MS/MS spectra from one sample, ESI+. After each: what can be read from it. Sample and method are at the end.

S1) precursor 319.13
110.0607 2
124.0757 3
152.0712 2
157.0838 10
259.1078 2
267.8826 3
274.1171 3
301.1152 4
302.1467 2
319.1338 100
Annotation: Small ions: 110.0607 C6H8NO+. It comes off at 1.8 min.

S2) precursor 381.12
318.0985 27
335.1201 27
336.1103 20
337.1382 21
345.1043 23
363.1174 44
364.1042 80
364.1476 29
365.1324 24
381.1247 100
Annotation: No confident match or formula. It comes off at 1.9 min.

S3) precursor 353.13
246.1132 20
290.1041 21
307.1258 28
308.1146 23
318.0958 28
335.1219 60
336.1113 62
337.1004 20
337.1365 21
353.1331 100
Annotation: No confident match or formula. It comes off at 1.9 min.

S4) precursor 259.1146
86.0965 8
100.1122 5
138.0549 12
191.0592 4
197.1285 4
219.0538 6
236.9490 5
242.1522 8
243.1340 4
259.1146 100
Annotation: Unassigned. It comes off at 1.9 min.

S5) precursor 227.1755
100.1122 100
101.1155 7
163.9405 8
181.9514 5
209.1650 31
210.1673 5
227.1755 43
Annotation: Small ions: 100.1122 C6H14N+. It comes off at 1.9 min.

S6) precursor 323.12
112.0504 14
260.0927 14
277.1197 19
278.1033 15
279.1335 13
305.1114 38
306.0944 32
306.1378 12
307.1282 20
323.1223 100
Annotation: Unassigned. It comes off at 1.9 min.

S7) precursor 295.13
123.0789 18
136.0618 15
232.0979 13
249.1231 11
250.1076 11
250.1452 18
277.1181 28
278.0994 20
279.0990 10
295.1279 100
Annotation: Unassigned. It comes off at 1.9 min.

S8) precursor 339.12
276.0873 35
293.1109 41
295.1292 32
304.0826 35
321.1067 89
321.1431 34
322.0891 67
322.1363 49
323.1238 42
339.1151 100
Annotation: Unknown. It comes off at 1.9 min.

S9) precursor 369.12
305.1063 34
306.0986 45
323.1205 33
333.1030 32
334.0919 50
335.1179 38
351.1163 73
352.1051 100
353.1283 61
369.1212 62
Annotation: Likely metal adduct ion. (p = 0.52). It comes off at 1.9 min.

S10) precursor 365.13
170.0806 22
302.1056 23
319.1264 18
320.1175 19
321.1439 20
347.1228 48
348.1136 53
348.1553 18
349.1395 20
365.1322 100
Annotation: Unknown. It comes off at 1.9 min.

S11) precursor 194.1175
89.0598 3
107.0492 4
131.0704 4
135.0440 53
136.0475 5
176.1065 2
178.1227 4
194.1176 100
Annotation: Unknown. It comes off at 1.9 min.

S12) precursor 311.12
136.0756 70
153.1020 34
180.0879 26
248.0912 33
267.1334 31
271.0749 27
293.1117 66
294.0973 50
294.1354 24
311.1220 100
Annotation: Likely metal adduct ion. (p = 0.58). It comes off at 1.9 min.

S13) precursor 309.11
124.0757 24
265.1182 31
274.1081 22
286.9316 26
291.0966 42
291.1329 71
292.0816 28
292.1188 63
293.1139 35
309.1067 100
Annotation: Likely metal adduct ion. (p = 0.57). It comes off at 1.9 min.

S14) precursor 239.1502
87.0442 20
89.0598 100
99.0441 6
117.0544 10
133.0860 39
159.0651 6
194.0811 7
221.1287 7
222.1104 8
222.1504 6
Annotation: Small ions: 89.0598 C4H9O2+. It comes off at 2.0 min.

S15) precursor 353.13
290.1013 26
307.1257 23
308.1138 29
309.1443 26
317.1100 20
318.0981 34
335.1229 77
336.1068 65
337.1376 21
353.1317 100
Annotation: No annotation. It comes off at 2.0 min.

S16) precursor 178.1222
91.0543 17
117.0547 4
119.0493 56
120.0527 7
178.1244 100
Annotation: Small ions: 91.0543 C7H7+. It comes off at 2.0 min.

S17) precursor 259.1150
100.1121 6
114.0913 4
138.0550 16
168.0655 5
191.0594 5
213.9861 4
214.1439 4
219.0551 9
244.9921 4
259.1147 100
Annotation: Small ions: 100.1121 C6H14N+. It comes off at 2.0 min.

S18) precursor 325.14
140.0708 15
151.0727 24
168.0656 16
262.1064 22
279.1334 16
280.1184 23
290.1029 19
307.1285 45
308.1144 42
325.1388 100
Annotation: No annotation. It comes off at 2.0 min.

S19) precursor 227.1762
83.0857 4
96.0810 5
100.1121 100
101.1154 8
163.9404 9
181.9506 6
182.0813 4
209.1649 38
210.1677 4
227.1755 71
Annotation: Small ions: 100.1121 C6H14N+. It comes off at 2.0 min.

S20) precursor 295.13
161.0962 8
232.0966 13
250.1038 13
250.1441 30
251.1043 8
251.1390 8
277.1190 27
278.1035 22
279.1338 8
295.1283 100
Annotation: Likely calcium adduct ion: CaC11H24N2O3Na+. (p = 0.54). It comes off at 2.0 min.

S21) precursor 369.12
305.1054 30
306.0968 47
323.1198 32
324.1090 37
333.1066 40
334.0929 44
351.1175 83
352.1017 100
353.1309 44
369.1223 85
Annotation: Likely metal adduct ion. (p = 0.52). It comes off at 2.0 min.

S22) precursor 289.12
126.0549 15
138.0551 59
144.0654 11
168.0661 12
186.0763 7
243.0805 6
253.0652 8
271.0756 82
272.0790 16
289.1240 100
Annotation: Small ions: 144.0654 C6H10NO3+. It comes off at 2.0 min.

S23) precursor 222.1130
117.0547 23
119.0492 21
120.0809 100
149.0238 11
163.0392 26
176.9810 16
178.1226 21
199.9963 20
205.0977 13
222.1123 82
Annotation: Small ions: 120.0809 C8H10N+, 117.0547 C5H9O3+. It comes off at 2.0 min.

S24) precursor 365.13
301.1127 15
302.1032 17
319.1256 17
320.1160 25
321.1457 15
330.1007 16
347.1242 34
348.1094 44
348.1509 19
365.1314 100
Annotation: Unassigned. It comes off at 2.0 min.

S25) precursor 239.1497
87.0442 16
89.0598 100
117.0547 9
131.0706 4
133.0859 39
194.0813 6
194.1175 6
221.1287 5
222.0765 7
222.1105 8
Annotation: Small ions: 89.0598 C4H9O2+. It comes off at 2.0 min.

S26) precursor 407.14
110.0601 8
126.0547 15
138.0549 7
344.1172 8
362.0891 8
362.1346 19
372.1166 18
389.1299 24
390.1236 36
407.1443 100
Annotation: No confident match or formula. It comes off at 2.1 min.

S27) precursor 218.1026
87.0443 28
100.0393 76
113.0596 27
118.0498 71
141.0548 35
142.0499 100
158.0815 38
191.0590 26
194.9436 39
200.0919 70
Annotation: Small ions: 142.0499 C6H8NO3+, 118.0498 C4H8NO3+, 100.0393 C4H6NO2+, 87.0443 C4H7O2+. It comes off at 2.1 min.

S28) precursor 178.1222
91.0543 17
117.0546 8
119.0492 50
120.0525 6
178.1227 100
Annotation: Small ions: 91.0543 C7H7+. It comes off at 2.1 min.

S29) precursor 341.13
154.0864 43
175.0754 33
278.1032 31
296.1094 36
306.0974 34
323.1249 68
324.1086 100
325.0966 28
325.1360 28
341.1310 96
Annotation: Likely metal adduct ion. (p = 0.65). It comes off at 2.1 min.

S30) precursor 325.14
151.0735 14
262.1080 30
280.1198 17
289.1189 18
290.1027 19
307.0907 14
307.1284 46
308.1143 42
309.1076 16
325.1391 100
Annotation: No confident match or formula. It comes off at 2.1 min.

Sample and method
Source given for the study: environmental samples
Acquired on: Q Exactive
Preparation in this study: Seawater extracted on PPL solid-phase cartridges, eluted with methanol; LC-MS/MS in positive mode on a Q Exactive.
Sample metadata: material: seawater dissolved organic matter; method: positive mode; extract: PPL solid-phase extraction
Dataset: Marine DOM Hawaii K-Bay Survey
Tags: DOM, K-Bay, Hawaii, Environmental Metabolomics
